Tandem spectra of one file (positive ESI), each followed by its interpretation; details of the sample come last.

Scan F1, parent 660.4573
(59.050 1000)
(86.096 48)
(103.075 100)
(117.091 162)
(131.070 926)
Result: Fragments with one fitting formula: 59.050 C3H7O+. Formula candidates: C37H62N3O7+, score 0.09. RT 4.4 min.

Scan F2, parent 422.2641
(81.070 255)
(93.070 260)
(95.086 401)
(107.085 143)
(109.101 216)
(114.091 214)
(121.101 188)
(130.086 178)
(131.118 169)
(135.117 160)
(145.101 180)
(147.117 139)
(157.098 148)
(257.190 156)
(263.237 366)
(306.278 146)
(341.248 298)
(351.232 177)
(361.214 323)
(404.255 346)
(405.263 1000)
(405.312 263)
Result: Mass differences fit H2O to 404.255. Formula candidates: C22H36N3O5+, score 0.55. If right, neutral C22H35N3O5, [M+H]+. If C22H36N3O5+: peaks explained: 404.255 C22H34N3O4+, 361.214 C20H29N2O4+, 306.278 C20H36NO+, 263.237 C18H31O+, 257.190 C18H25O+, 157.098 C7H13N2O2+, 147.117 C11H15+, 145.101 C11H13+, 135.117 C10H15+, 131.118 C6H15N2O+, 130.086 C6H12NO2+, 121.101 C9H13+, 114.091 C6H12NO+, 109.101 C8H13+, 107.085 C8H11+, 95.086 C7H11+, 93.070 C7H9+, 81.070 C6H9+. RT 4.2 min.

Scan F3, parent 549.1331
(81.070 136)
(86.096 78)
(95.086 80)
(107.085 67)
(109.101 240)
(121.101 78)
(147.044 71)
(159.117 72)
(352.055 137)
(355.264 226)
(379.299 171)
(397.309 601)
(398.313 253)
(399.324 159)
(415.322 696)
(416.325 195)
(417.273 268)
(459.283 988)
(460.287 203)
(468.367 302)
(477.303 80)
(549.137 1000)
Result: Fragments with one fitting formula: 159.117 C12H15+, 121.101 C9H13+, 109.101 C8H13+, 107.085 C8H11+, 95.086 C7H11+, 86.096 C5H12N+, 81.070 C6H9+. RT 3.8 min.

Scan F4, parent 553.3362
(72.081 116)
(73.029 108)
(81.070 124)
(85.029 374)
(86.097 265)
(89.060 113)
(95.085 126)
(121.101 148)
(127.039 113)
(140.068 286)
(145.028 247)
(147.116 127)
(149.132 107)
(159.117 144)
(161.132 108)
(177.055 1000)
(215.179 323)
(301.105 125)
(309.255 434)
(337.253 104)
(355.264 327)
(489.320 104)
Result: Mass differences fit CH2O2 + H2O to 489.320. Fragments with one fitting formula: 159.117 C12H15+, 149.132 C11H17+, 121.101 C9H13+, 95.085 C7H11+, 89.060 C4H9O2+, 86.097 C5H12N+, 85.029 C4H5O2+, 81.070 C6H9+, 73.029 C3H5O2+, 72.081 C4H10N+. RT 3.6 min.

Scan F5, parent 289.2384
(55.055 283) C4H7+
(57.070 241) C4H9+
(67.055 332) C5H7+
(69.070 924) C5H9+
(81.070 776) C6H9+
(83.086 821) C6H11+
(93.070 876) C7H9+
(95.086 909) C7H11+
(97.101 1000) C7H13+
(107.086 317) C8H11+
(109.101 568) C8H13+
(111.117 460) C8H15+
(119.085 300) C9H11+
(121.101 676) C9H13+
(123.117 271) C9H15+
(133.101 407) C10H13+
(135.117 724) C10H15+
(147.117 440) C11H15+
(161.133 373)
(217.195 824) C16H25+
(235.206 702) C16H27O+
(253.216 525) C16H29O2+
Result: Likely formula C16H32O4 ([M+H]+, ion C16H33O4+). Class: Fatty Acyls. Confidence 1.00. RT 3.9 min.
Ranked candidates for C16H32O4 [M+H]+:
10,16-dihydroxyhexadecanoic acid, O=C(O)CCCCCCCCC(O)CCCCCCO 0.13
9,16-dihydroxy-palmitic acid, O=C(O)CCCCCCCC(O)CCCCCCCO 0.05
11,16-dihydroxyhexadecanoic acid, O=C(O)CCCCCCCCCC(O)CCCCCO 0.03
none of these 0.79

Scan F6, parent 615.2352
(145.028 295) C9H5O2+
(177.055 1000) C10H9O3+
(178.058 102)
(246.112 48) C14H16NO3+
(439.188 107)
Result: Tentative composition C34H35N2O9+. Confidence 0.66. RT 3.8 min.

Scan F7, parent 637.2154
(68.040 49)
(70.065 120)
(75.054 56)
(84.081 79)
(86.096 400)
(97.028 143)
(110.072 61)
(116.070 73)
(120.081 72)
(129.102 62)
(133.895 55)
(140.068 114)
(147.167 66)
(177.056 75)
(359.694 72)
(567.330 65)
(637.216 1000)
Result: Fragments with one fitting formula: 120.081 C8H10N+, 116.070 C5H10NO2+, 86.096 C5H12N+, 84.081 C5H10N+, 70.065 C4H8N+. RT 3.7 min.

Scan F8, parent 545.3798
(59.050 774) C3H7O+
(67.054 49) C5H7+
(70.065 1000) C4H8N+
(72.081 184) C4H10N+
(81.070 89) C6H9+
(86.096 143) C5H12N+
(95.086 95) C7H11+
(103.075 115) C5H11O2+
(117.091 125) C6H13O2+
(131.070 551) C6H11O3+
(140.068 95)
(150.091 235) C9H12NO+
(177.055 93) C10H9O3+
(346.276 74)
(348.290 175) C22H38NO2+
(443.327 835) C27H43N2O3+
(444.330 273)
(455.327 80) C28H43N2O3+
(473.335 115)
(491.347 125) C28H47N2O5+
(509.356 95) C28H49N2O6+
(527.369 126) C28H51N2O7+
Result: Likely formula C28H52N2O8 ([M+H]+, ion C28H53N2O8+). Confidence 0.80. RT 3.8 min.

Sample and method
Sample origin: Mus musculus
Mass spectrometer: Q Exactive
Study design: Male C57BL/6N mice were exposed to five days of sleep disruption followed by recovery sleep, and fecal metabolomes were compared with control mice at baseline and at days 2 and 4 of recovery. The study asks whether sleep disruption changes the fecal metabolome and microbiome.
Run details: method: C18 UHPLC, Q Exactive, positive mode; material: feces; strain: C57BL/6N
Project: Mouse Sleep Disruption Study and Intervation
